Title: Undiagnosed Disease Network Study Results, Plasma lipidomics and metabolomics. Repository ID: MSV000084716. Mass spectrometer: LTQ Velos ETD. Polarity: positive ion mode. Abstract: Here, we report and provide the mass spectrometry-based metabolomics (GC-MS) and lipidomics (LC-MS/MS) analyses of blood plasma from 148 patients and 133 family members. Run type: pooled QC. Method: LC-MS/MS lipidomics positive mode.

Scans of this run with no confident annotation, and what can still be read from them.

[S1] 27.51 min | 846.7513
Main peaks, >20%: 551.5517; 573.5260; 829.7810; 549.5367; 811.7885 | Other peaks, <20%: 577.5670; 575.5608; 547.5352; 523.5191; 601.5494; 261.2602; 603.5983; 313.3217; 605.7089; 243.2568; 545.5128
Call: Best ion formula, uncertain: C53H100NO6+. A better scan would help confirm this.

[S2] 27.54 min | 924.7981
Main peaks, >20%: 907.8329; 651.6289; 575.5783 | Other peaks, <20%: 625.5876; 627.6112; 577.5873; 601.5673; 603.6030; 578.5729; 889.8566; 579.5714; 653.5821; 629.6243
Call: Best ion formula, uncertain: C59H106NO6+. Some main peaks are unassigned, so the spectrum may be mixed.

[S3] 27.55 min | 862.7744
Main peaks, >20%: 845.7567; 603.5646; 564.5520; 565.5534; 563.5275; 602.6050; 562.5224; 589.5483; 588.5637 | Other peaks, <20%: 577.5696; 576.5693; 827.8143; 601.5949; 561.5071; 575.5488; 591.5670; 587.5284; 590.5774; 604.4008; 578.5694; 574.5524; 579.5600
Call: Ion formula C54H102NO6+; adduct and structure open. What was isolated is the M+2 isotope of that ion.

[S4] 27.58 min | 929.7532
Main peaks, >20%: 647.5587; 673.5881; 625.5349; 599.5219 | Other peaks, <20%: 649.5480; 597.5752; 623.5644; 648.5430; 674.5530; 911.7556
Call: Ion C59H102NaO6+, likely [M+Na]+ of C59H102O6; structure open. Class: Glycerolipids. A better scan would help confirm this.
Peak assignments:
- m/z 599.5219 C36H71O6+
- m/z 625.5349 C36H74NaO6+

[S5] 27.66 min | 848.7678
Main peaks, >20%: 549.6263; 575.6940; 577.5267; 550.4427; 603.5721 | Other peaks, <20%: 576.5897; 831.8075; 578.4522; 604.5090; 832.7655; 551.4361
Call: Best ion formula, uncertain: C53H102NO6+.

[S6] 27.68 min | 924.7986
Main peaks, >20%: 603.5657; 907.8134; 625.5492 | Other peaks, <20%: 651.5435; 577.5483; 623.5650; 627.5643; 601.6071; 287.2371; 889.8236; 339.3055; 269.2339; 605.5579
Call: Ion formula C59H106NO6+; adduct and structure open. A better scan would help confirm this.

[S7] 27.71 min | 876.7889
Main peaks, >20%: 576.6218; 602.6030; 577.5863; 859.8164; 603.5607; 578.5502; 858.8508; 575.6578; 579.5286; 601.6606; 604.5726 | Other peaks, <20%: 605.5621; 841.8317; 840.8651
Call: Best ion formula, uncertain: C55H104NO6+. What was isolated is the M+2 isotope of that ion.

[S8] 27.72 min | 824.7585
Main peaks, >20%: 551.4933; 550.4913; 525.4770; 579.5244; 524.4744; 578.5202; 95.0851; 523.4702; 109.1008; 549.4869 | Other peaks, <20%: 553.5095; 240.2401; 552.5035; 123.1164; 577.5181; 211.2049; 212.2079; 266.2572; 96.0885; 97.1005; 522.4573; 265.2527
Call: Best ion formula, uncertain: C51H100NO6+. What was isolated is the M+2 isotope of that ion.
